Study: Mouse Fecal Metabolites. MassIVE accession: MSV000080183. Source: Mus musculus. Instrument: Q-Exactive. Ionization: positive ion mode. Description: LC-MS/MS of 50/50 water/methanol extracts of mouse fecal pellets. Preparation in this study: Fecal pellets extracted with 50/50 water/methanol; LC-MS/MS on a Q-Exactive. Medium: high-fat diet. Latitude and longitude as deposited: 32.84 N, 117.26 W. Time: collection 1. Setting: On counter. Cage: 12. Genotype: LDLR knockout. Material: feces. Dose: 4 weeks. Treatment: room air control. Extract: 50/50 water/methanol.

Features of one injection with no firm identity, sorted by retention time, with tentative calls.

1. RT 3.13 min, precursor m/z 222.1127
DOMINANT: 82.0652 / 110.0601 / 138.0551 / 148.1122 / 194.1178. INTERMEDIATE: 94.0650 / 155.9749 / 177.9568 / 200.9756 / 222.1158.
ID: C12H16NO3+; most likely C12H15NO3 as [M+H]+. No structure assigned. Estimated probability 0.76.
Candidates for C12H15NO3 [M+H]+, with the chance of each: CCC(C)C1C(=O)OCc2ccc(C=O)n21, p=0.42; Cc1ccc(C=O)n1C1C(=O)OC(C)C1C (in silico), p=0.03; other, p=0.55
Fragment ions: m/z 82.0652 C5H8N+; m/z 94.0650 C6H8N+; m/z 110.0601 C6H8NO+; m/z 138.0551 C7H8NO2+ loss of C5H8O; m/z 148.1122 C10H14N+ loss of C2H2O3; m/z 194.1178 C11H16NO2+ loss of CO

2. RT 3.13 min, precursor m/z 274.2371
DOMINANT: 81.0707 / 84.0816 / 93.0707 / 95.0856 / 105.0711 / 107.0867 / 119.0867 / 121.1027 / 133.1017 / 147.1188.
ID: Tentative composition C15H32NO3+. Estimated probability 0.69.
Fragment ions: m/z 81.0707 C6H9+; m/z 93.0707 C7H9+; m/z 95.0856 C7H11+; m/z 105.0711 C8H9+; m/z 107.0867 C8H11+; m/z 119.0867 C9H11+; m/z 133.1017 C10H13+

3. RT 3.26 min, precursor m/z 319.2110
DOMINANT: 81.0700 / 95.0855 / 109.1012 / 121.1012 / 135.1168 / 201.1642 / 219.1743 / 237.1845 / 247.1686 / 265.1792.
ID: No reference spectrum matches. Formula: undetermined. Mass differences fit 3 H2O to 265.1792. By mass alone: 135.1168 C10H15+, 121.1012 C9H13+, 109.1012 C8H13+, 95.0855 C7H11+, 81.0700 C6H9+.

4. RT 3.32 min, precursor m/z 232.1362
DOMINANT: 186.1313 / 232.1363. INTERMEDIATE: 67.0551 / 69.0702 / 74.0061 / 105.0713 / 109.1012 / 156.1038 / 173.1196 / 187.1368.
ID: C11H22NO2S+; most likely C11H21NO2S as [M+H]+. No structure assigned. Likely class: Carboxylic acids and derivatives. A better scan would help confirm this. Estimated probability 0.92.
Candidates for C11H21NO2S [M+H]+, with the chance of each: 2-heptyl-1,3-thiazolidine-4-carboxylic acid, CCCCCCCC1NC(C(=O)O)CS1, p=0.31; 2-hexyl-1,3-thiazinane-4-carboxylic acid, CCCCCCC1NC(C(=O)O)CCS1, p=0.03; other, p=0.66
Fragment ions: m/z 67.0551 C5H7+; m/z 69.0702 C5H9+; m/z 74.0061 C2H4NS+; m/z 109.1012 C8H13+; m/z 186.1313 C10H20NS+ loss of CH2O2; m/z 232.1363 precursor

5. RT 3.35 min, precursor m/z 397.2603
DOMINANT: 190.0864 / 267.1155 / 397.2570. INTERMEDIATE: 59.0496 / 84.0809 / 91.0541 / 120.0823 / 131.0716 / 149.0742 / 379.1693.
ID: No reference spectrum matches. Formula: undetermined. By mass alone: 91.0541 C7H7+, 84.0809 C5H10N+, 59.0496 C3H7O+. Often a marker: 91.0541 (benzyl or tropylium), 84.0809 (lysine or pipecolate immonium); isomers are possible.

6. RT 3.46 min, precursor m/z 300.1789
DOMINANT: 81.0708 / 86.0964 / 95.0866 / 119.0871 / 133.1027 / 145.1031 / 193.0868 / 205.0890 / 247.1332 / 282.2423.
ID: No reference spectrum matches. Formula: undetermined. By mass alone: 95.0866 C7H11+, 86.0964 C5H12N+, 81.0708 C6H9+. Often a marker: 86.0964 (leucine or isoleucine immonium); isomers are possible.

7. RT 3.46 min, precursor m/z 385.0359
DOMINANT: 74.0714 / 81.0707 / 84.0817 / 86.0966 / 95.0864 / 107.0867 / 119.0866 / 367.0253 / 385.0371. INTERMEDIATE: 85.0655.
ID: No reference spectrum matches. Tentative formulas, best first: C16H16BrF2N2O2+, score 0.45. Mass differences fit H2O to 367.0253. By mass alone: 119.0866 C9H11+, 107.0867 C8H11+, 95.0864 C7H11+, 86.0966 C5H12N+, 85.0655 C5H9O+, 84.0817 C5H10N+, 81.0707 C6H9+, 74.0714 C2H8N3+. Often a marker: 86.0966 (leucine or isoleucine immonium), 84.0817 (lysine or pipecolate immonium); isomers are possible.

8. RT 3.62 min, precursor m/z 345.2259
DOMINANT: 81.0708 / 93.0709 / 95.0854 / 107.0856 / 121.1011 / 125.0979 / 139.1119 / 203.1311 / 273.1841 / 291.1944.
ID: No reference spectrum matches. Formula: undetermined. Mass differences fit 3 H2O to 291.1944. By mass alone: 121.1011 C9H13+, 107.0856 C8H11+, 95.0854 C7H11+, 93.0709 C7H9+, 81.0708 C6H9+.
